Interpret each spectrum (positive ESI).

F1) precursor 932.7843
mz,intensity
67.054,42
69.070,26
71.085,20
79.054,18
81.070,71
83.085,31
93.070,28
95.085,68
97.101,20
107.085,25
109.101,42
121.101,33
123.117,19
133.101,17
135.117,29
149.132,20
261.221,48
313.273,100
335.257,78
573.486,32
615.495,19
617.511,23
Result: Tentative composition C57H106NO8+. Observed at 9.8 min.
Peak formulas, by exact mass: 67.054 C5H7+; 69.070 C5H9+; 71.085 C5H11+; 79.054 C6H7+; 81.070 C6H9+; 83.085 C6H11+; 93.070 C7H9+; 95.085 C7H11+; 97.101 C7H13+; 107.085 C8H11+; 109.101 C8H13+; 121.101 C9H13+; 123.117 C9H15+; 133.101 C10H13+; 135.117 C10H15+; 149.132 C11H17+; 261.221 C18H29O+; 313.273 C19H37O3+; 335.257 C21H35O3+; 573.486 C37H65O4+; 615.495 C39H67O5+; 617.511 C39H69O5+

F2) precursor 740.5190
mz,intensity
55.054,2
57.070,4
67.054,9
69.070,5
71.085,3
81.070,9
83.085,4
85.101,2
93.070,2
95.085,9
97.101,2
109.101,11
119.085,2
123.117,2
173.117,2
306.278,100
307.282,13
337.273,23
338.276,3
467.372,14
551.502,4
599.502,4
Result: Tentatively LNAPE 18:2/N-18:2, CCCCCC=CCC=CCCCCCCCC(=O)NCCOP(=O)(O)OCC(O)COC(=O)CCCCCCCC=CCC=CCCCCC or a related isomer (C41H74NO8P, [M+H]+). Likely class: Glycerophospholipids. Estimated probability 0.61. Observed at 9.8 min.
Peak formulas, by exact mass: 67.054 C5H7+; 69.070 C5H9+; 81.070 C6H9+; 83.085 C6H11+; 95.085 C7H11+; 109.101 C8H13+; 306.278 C20H36NO+; 337.273 C21H37O3+; 467.372 C28H51O5+; 551.502 C35H67O4+ (C6H8NO4P lost)
Structure candidates for C41H74NO8P [M+H]+, most likely first: LNAPE 18:2/N-18:2, CCCCCC=CCC=CCCCCCCCC(=O)NCCOP(=O)(O)OCC(O)COC(=O)CCCCCCCC=CCC=CCCCCC (0.61); none of these (0.39)

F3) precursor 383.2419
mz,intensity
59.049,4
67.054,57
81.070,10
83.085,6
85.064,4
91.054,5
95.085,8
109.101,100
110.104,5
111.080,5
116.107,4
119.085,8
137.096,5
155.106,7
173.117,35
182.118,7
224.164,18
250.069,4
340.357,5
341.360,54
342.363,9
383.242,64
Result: Tentative composition C21H35O6+. Another ion of the same compound would help confirm this. Estimated probability 0.77. Observed at 9.9 min.
Peak formulas, by exact mass: 67.054 C5H7+; 81.070 C6H9+; 83.085 C6H11+; 91.054 C7H7+; 95.085 C7H11+; 109.101 C8H13+; 111.080 C7H11O+; 119.085 C9H11+; 137.096 C9H13O+; 155.106 C9H15O2+; 173.117 C9H17O3+; 383.242 precursor

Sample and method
MS platform: Q Exactive
Preparation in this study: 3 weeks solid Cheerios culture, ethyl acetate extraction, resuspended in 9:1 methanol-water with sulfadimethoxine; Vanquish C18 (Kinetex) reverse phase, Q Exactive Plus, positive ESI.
Sample metadata: time: 3 weeks; material: fungal culture extract; method: C18 reverse phase, positive ESI, Q Exactive; run type: medium control; extract: ethyl acetate
Data set: Chemical and Genetic Fungal Diversity
Tags: LCMS, ALTERNARIA
